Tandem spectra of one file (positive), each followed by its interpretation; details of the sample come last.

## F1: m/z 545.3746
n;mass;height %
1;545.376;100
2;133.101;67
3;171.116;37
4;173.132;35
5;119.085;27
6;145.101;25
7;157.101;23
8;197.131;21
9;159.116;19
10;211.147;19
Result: C40H49O+; most likely C40H48O as [M+H]+. No structure assigned. Observed at 20.8 min.
Peak assignments: m/z 119.085 C9H11+; m/z 133.101 C10H13+; m/z 145.101 C11H13+; m/z 157.101 C12H13+; m/z 159.116 C12H15+; m/z 171.116 C13H15+; m/z 173.132 C13H17+; m/z 197.131 C15H17+; m/z 211.147 C16H19+; m/z 545.376 C40H49O+ precursor

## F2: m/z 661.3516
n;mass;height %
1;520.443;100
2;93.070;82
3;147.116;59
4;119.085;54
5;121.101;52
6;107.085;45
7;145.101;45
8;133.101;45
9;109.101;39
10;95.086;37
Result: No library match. No confident formula. Fragments with one fitting formula: 147.116 C11H15+, 145.101 C11H13+, 133.101 C10H13+, 121.101 C9H13+, 119.085 C9H11+, 109.101 C8H13+, 107.085 C8H11+, 95.086 C7H11+, 93.070 C7H9+. Observed at 20.8 min.

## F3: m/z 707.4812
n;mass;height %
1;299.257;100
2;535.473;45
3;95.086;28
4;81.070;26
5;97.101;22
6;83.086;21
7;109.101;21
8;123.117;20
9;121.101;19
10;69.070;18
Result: C37H72O10P+; most likely C37H71O10P as [M+H]+. No structure assigned. Observed at 21.1 min.
Peak assignments: m/z 69.070 C5H9+; m/z 81.070 C6H9+; m/z 83.086 C6H11+; m/z 95.086 C7H11+; m/z 97.101 C7H13+; m/z 109.101 C8H13+; m/z 121.101 C9H13+; m/z 123.117 C9H15+; m/z 299.257 C18H35O3+; m/z 535.473 C34H63O4+

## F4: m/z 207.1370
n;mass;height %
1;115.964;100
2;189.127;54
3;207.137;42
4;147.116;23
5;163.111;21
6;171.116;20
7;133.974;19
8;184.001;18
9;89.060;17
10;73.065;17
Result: Ion formula C13H19O2+; adduct and structure open. Observed at 21.0 min.
Peak assignments: m/z 73.065 C4H9O+; m/z 147.116 C11H15+; m/z 163.111 C11H15O+; m/z 171.116 C13H15+; m/z 189.127 C13H17O+; m/z 207.137 C13H19O2+ precursor

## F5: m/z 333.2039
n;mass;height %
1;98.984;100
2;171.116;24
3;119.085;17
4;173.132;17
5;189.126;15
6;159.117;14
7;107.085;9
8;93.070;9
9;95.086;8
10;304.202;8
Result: C20H29O4+; most likely C20H28O4 as [M+H]+. No structure assigned. Observed at 20.8 min.

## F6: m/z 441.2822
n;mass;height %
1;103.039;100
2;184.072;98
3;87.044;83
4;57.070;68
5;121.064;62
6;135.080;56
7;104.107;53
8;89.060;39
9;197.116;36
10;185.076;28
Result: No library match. No confident formula. Fragments with one fitting formula: 121.064 C8H9O+, 104.107 C5H14NO+, 103.039 C4H7O3+, 89.060 C4H9O2+, 87.044 C4H7O2+, 57.070 C4H9+. Commonly read as 104.107 (choline), 89.060 (polyethylene glycol unit), though other structures fit. Observed at 20.6 min.

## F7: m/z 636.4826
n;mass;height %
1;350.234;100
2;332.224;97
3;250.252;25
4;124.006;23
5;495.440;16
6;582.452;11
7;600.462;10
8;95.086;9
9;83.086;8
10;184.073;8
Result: Tentative composition C34H70NO7S+. Observed at 21.4 min.
Peak assignments: m/z 83.086 C6H11+; m/z 95.086 C7H11+; m/z 124.006 C2H6NO3S+; m/z 250.252 C17H32N+; m/z 332.224 C17H34NO3S+; m/z 350.234 C17H36NO4S+; m/z 495.440 C31H59O4+; m/z 582.452 C34H64NO4S+

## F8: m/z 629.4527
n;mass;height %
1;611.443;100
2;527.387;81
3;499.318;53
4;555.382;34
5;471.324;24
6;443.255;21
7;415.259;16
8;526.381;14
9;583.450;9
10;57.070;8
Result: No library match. Formula candidates: C42H61O4+ (score 0.89, explains 73%). If right, neutral C42H60O4, [M+H]+. If C42H61O4+: fragments: 611.443 C42H59O3+, 583.450 C41H59O2+, 555.382 C38H51O3+, 527.387 C37H51O2+, 499.318 C34H43O3+, 471.324 C33H43O2+, 443.255 C30H35O3+, 57.070 C4H9+. Losses from the precursor: H2O to 611.443. Observed at 21.3 min.

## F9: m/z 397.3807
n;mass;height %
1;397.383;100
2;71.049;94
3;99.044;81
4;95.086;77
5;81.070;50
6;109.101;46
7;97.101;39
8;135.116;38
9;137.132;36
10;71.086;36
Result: Ion formula C29H49+; adduct and structure open. Class: Steroids and steroid derivatives. A better scan would help confirm this. Observed at 21.4 min.
Peak assignments: m/z 71.086 C5H11+; m/z 81.070 C6H9+; m/z 95.086 C7H11+; m/z 97.101 C7H13+; m/z 109.101 C8H13+; m/z 135.116 C10H15+; m/z 137.132 C10H17+; m/z 397.383 C29H49+ precursor

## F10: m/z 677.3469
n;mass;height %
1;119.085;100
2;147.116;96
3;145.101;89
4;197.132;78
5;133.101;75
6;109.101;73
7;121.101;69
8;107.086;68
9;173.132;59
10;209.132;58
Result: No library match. Formula candidates: C29H58O15P+ (score 0.26, explains 100%); C36H53O12+ (score 0.14, explains 100%); C34H54NaO12+ (score 0.09, explains 100%). Fragments with one fitting formula: 173.132 C13H17+, 147.116 C11H15+, 145.101 C11H13+, 133.101 C10H13+, 121.101 C9H13+, 119.085 C9H11+, 109.101 C8H13+, 107.086 C8H11+. Observed at 20.9 min.

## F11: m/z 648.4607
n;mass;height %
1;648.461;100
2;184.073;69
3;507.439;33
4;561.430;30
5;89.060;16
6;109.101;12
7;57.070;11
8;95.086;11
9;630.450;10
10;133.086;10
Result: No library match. No confident formula. Fragments with one fitting formula: 133.086 C6H13O3+, 109.101 C8H13+, 95.086 C7H11+, 89.060 C4H9O2+, 57.070 C4H9+. Commonly read as 89.060 (polyethylene glycol unit), though other structures fit. Observed at 20.5 min.

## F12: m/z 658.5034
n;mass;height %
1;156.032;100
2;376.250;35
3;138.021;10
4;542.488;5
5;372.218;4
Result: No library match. Formula candidates: C37H72NO6S+ (score 0.39, explains 72%). Observed at 21.3 min.

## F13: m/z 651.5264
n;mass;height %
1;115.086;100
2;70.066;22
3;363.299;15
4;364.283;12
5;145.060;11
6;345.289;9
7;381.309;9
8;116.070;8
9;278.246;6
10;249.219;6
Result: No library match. Formula candidates: C38H71N2O6+ (score 0.41, explains 96%). Fragments with one fitting formula: 145.060 C5H9N2O3+, 116.070 C5H10NO2+, 115.086 C5H11N2O+, 70.066 C4H8N+. Commonly read as 70.066 (proline immonium), though other structures fit. Observed at 20.8 min.

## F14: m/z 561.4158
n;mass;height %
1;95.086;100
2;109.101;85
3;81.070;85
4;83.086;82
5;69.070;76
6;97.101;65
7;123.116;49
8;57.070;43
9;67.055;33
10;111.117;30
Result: Tentative composition C31H61O6S+. This ion alone may not settle the call. Observed at 21.3 min.
Peak assignments: m/z 57.070 C4H9+; m/z 67.055 C5H7+; m/z 69.070 C5H9+; m/z 81.070 C6H9+; m/z 83.086 C6H11+; m/z 95.086 C7H11+; m/z 97.101 C7H13+; m/z 109.101 C8H13+; m/z 111.117 C8H15+; m/z 123.116 C9H15+

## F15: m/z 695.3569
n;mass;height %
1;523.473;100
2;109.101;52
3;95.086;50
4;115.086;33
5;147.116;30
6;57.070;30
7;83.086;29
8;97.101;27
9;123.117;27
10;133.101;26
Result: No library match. No confident formula. Fragments with one fitting formula: 147.116 C11H15+, 133.101 C10H13+, 123.117 C9H15+, 115.086 C5H11N2O+, 109.101 C8H13+, 97.101 C7H13+, 95.086 C7H11+, 83.086 C6H11+, 57.070 C4H9+. Observed at 20.7 min.

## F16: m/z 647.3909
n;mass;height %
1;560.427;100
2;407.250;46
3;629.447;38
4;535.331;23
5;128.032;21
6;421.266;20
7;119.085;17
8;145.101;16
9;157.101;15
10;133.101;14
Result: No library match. No confident formula. Fragments with one fitting formula: 157.101 C12H13+, 145.101 C11H13+, 133.101 C10H13+, 119.085 C9H11+. Observed at 20.9 min.

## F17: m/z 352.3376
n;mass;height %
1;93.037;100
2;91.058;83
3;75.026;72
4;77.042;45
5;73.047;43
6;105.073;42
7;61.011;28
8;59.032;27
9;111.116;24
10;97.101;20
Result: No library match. No confident formula. Fragments with one fitting formula: 111.116 C8H15+, 97.101 C7H13+. Observed at 20.9 min.

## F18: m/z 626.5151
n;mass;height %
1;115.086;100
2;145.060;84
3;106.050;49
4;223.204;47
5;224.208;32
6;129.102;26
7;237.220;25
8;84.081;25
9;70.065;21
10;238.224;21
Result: C36H69N2O6+; most likely C36H68N2O6 as [M+H]+. No structure assigned. The selected precursor is its M+1 isotope peak. Observed at 21.3 min.

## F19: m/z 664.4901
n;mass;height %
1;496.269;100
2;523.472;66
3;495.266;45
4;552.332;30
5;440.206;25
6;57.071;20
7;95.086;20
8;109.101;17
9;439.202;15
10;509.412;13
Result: Ion formula C35H71NO8P+; adduct and structure open. Some main peaks are unassigned, so the spectrum may be mixed. Observed at 21.4 min.

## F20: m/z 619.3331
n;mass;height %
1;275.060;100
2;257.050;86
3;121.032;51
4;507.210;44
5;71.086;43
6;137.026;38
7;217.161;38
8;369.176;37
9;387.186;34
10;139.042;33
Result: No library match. No confident formula. Fragments with one fitting formula: 71.086 C5H11+. Observed at 20.8 min.

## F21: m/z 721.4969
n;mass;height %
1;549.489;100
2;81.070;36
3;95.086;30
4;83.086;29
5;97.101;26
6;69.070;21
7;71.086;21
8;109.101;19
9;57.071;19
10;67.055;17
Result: C38H74O10P+; most likely C38H73O10P as [M+H]+. No structure assigned. Class: Glycerophospholipids. Observed at 21.3 min.
Peak assignments: m/z 57.071 C4H9+; m/z 67.055 C5H7+; m/z 69.070 C5H9+; m/z 71.086 C5H11+; m/z 81.070 C6H9+; m/z 83.086 C6H11+; m/z 95.086 C7H11+; m/z 97.101 C7H13+; m/z 109.101 C8H13+; m/z 549.489 C35H65O4+

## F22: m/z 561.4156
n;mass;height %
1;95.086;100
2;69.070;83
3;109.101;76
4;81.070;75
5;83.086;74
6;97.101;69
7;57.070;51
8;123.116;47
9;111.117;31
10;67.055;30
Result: Tentative composition C31H61O6S+. This ion alone may not settle the call. Observed at 20.8 min.
Peak assignments: m/z 57.070 C4H9+; m/z 67.055 C5H7+; m/z 69.070 C5H9+; m/z 81.070 C6H9+; m/z 83.086 C6H11+; m/z 95.086 C7H11+; m/z 97.101 C7H13+; m/z 109.101 C8H13+; m/z 111.117 C8H15+; m/z 123.116 C9H15+

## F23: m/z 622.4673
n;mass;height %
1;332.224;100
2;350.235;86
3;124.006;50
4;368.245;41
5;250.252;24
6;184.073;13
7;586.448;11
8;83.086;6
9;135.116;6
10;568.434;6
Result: Tentative composition C33H68NO7S+. This ion alone may not settle the call. Observed at 20.9 min.
Peak assignments: m/z 83.086 C6H11+; m/z 124.006 C2H6NO3S+; m/z 135.116 C10H15+; m/z 184.073 C9H12O4+•; m/z 250.252 C17H32N+; m/z 332.224 C17H34NO3S+; m/z 350.235 C17H36NO4S+; m/z 368.245 C17H38NO5S+; m/z 586.448 C33H64NO5S+

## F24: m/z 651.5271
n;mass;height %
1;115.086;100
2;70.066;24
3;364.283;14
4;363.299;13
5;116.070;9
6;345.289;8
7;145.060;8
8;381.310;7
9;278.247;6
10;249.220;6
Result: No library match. Formula candidates: C38H71N2O6+ (score 0.44, explains 92%). Fragments with one fitting formula: 145.060 C5H9N2O3+, 116.070 C5H10NO2+, 115.086 C5H11N2O+, 70.066 C4H8N+. Commonly read as 70.066 (proline immonium), though other structures fit. Observed at 21.2 min.

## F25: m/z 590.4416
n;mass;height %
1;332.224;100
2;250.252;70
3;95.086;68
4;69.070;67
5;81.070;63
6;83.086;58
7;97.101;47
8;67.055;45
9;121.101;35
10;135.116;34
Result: C32H64NO6S+; most likely C32H63NO6S as [M+H]+. No structure assigned. Observed at 20.8 min.
Peak assignments: m/z 67.055 C5H7+; m/z 69.070 C5H9+; m/z 81.070 C6H9+; m/z 83.086 C6H11+; m/z 95.086 C7H11+; m/z 97.101 C7H13+; m/z 121.101 C9H13+; m/z 135.116 C10H15+; m/z 250.252 C17H32N+; m/z 332.224 C17H34NO3S+

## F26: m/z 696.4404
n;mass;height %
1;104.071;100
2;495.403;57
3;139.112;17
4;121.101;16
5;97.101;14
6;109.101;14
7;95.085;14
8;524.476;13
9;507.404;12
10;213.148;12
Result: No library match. Formula candidates: C34H67NO11P+ (score 0.53, explains 92%). If C34H67NO11P+: main product ions: 507.404 C31H55O5+, 495.403 C30H55O5+, 213.148 C12H21O3+, 139.112 C9H15O+, 121.101 C9H13+, 109.101 C8H13+, 104.071 C4H10NO2+, 97.101 C7H13+, 95.085 C7H11+. Observed at 21.5 min.

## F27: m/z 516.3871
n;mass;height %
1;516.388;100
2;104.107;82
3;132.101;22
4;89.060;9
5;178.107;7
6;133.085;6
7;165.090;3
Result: [M+H]+ of C28H53NO7; probably LDGCC 18:1, CCCCCCCCC=CCCCCCCCC(=O)OCC(O)COC(OCC[N+](C)(C)C)C(=O)[O-] or a near isomer. Observed at 20.7 min.
Peak assignments: m/z 104.107 C5H14NO+; m/z 132.101 C6H14NO2+; m/z 178.107 C7H16NO4+; m/z 516.388 C28H54NO7+ precursor
Structure candidates for C28H53NO7 [M+H]+, most likely first: LDGCC 18:1, CCCCCCCCC=CCCCCCCCC(=O)OCC(O)COC(OCC[N+](C)(C)C)C(=O)[O-], p=30%; something else, p=70%

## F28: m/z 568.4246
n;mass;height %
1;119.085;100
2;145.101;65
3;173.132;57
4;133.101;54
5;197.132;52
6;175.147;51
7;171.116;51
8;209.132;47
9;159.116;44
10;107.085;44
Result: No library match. No confident formula. Fragments with one fitting formula: 173.132 C13H17+, 171.116 C13H15+, 159.116 C12H15+, 145.101 C11H13+, 133.101 C10H13+, 119.085 C9H11+, 107.085 C8H11+. Observed at 20.7 min.

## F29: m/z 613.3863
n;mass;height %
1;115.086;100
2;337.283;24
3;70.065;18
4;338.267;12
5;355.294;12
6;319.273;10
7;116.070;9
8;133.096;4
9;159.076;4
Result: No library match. No confident formula. Fragments with one fitting formula: 116.070 C5H10NO2+, 115.086 C5H11N2O+, 70.065 C4H8N+. Commonly read as 70.065 (proline immonium), though other structures fit. Observed at 21.1 min.

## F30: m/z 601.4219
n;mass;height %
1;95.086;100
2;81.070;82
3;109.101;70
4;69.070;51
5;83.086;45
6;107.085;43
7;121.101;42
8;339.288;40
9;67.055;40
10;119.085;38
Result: Tentative composition C40H57O4+. The call may need more than this one scan. Observed at 20.7 min.
Peak assignments: m/z 67.055 C5H7+; m/z 69.070 C5H9+; m/z 81.070 C6H9+; m/z 83.086 C6H11+; m/z 95.086 C7H11+; m/z 107.085 C8H11+; m/z 109.101 C8H13+; m/z 119.085 C9H11+; m/z 121.101 C9H13+; m/z 339.288 C21H39O3+

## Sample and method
Species: Erythrobacter aquimaris
MS platform: Q Exactive Plus
Preparation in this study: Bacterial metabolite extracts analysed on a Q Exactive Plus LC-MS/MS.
Material: bacterial metabolite extract
Setting: Wadden Sea isolate
Project: microbeMASST submission MPI Bremen
Keywords: Bacteria, Metabolite extract
